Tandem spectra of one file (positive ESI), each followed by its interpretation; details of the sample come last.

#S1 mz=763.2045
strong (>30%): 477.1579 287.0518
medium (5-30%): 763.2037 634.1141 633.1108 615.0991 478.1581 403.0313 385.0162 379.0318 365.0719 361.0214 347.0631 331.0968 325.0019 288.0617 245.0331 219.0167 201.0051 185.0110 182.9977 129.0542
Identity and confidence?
Tentatively Kaempferol 3-(2''-rhamnosylrutinoside), CC1OC(OC2C(OCC3OC(Oc4c(-c5ccc(O)cc5)oc5cc(O)cc(O)c5c4=O)C(O)C(O)C3O)OC(C)C(O)C2O)C(O)C(O)C1O or a related isomer (C33H40O19, [M+Na]+). Eluted at 2.7 min.
Assigned peaks: 763.2037 precursor; 633.1108 C26H26NaO17+; 615.0991 C26H24NaO16+; 347.0631 C13H15O11+; 331.0968 C21H15O4+; 287.0518 C13H12NaO6+; 129.0542 C6H9O3+

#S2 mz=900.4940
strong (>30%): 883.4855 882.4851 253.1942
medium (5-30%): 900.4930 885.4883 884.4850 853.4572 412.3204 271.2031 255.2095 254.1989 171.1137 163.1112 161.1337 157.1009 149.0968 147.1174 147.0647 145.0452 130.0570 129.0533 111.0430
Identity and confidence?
Tentatively CC1CNC2(OC3CC4C5CC=C6CC(OC7OC(CO)C(O)C(OC8OC(CO)C(O)C(O)C8O)C7OC7OC(C)C(O)C(O)C7O)CCC6(C)C5CCC4(C)C3C2C)C(O)C1 or a related isomer (C45H73NO17, [M+H]+). Class: Steroids and steroid derivatives. Eluted at 2.8 min.
Assigned peaks: 900.4930 precursor; 882.4851 C45H72NO16+ loss of H2O; 853.4572 C44H69O16+ loss of CH5NO; 412.3204 C27H42NO2+; 255.2095 C19H27+; 253.1942 C19H25+; 163.1112 C11H15O+; 161.1337 C12H17+; 157.1009 C12H13+; 149.0968 C10H13O+; 147.0647 C6H11O4+; 129.0533 C6H9O3+; 111.0430 C6H7O2+

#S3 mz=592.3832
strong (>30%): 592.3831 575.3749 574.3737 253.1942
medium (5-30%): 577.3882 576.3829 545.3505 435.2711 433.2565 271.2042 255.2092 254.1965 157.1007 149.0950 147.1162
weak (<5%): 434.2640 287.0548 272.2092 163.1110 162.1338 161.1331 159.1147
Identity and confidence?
Ion C33H54NO8+, likely [M+H]+ of C33H53NO8; structure open. Class: Steroids and steroid derivatives. Eluted at 2.8 min.
Assigned peaks: 592.3831 precursor; 574.3737 C33H52NO7+ loss of H2O; 545.3505 C32H49O7+ loss of CH5NO; 435.2711 C25H39O6+; 433.2565 C25H37O6+; 271.2042 C19H27O+; 255.2092 C19H27+; 253.1942 C19H25+; 161.1331 C12H17+; 157.1007 C12H13+; 149.0950 C10H13O+

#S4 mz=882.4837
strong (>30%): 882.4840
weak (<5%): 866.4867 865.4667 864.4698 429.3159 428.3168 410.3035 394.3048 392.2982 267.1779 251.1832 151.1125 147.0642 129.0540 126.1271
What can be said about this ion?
Tentative composition C45H72NO16+. A better scan would help confirm this. Eluted at 3.0 min.
Assigned peaks: 882.4840 precursor; 864.4698 C45H70NO15+ loss of H2O; 429.3159 C31H41O+; 428.3168 C27H42NO3+; 410.3035 C27H40NO2+; 392.2982 C20H42NO6+; 267.1779 C12H27O6+; 251.1832 C12H27O5+; 151.1125 C10H15O+; 147.0642 C6H11O4+; 129.0540 C6H9O3+; 126.1271 C8H16N+

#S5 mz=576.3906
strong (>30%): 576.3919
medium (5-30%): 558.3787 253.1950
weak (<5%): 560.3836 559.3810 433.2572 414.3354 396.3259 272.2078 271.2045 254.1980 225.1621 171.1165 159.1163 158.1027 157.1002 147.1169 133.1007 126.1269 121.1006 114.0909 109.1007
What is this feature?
Tentatively 3beta-{O-glucopyranosyloxy}-22alphaN-spirosol-5-ene, CC1CCC2(NC1)OC1CC3C4CC=C5CC(OC6OC(CO)C(O)C(O)C6O)CCC5(C)C4CCC3(C)C1C2C or a related isomer (C33H53NO7, [M+H]+). Eluted at 3.4 min.
Assigned peaks: 576.3919 precursor; 558.3787 C33H52NO6+ loss of H2O; 433.2572 C25H37O6+; 414.3354 C27H44NO2+; 396.3259 C27H42NO+; 271.2045 C19H27O+; 253.1950 C19H25+; 225.1621 C17H21+; 171.1165 C13H15+; 159.1163 C12H15+; 157.1002 C12H13+; 133.1007 C10H13+; 126.1269 C8H16N+; 121.1006 C9H13+; 114.0909 C6H12NO+; 109.1007 C8H13+
Structure candidates for C33H53NO7 [M+H]+, most likely first: 3beta-{O-glucopyranosyloxy}-22alphaN-spirosol-5-ene, CC1CCC2(NC1)OC1CC3C4CC=C5CC(OC6OC(CO)C(O)C(O)C6O)CCC5(C)C4CCC3(C)C1C2C: 0.57; other: 0.43

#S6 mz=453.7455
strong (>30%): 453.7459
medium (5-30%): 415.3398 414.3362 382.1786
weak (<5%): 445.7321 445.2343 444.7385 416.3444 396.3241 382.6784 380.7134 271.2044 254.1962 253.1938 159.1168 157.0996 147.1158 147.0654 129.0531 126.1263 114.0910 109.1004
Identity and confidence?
Low-mass fragments fit 159.1168 C12H15+, 126.1263 C8H16N+. No formula scored well. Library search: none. Eluted at 3.4 min.

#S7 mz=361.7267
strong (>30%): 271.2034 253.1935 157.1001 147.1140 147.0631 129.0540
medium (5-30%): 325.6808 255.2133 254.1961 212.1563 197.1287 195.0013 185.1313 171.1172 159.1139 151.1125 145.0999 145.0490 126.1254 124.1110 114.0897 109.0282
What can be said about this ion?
Low-mass fragments fit 151.1125 C10H15O+. No formula scored well. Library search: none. Eluted at 3.4 min.

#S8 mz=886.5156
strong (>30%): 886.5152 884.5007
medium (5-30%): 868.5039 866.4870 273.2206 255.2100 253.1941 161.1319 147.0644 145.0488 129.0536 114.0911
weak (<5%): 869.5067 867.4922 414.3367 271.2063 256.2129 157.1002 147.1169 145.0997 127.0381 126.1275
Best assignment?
Ion C45H76NO16+, likely [M+H]+ of C45H75NO16; structure open. Eluted at 3.5 min.

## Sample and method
Source: Solanum umbelliferum
Instrument: maXis
Study design: Untargeted LC-MS/MS metabolomics of dissected aerial tissues (leaf, stem, flower, fruit, petiole) of tomato, pepper and Bluewitch nightshade plants, to map metabolite distribution across plant parts for 3D imaging. Tissue types are compared within each species.
Material: flower
Method: maXis QTOF, C18, positive mode
Dataset: 3D Nightshade MaXis
MassIVE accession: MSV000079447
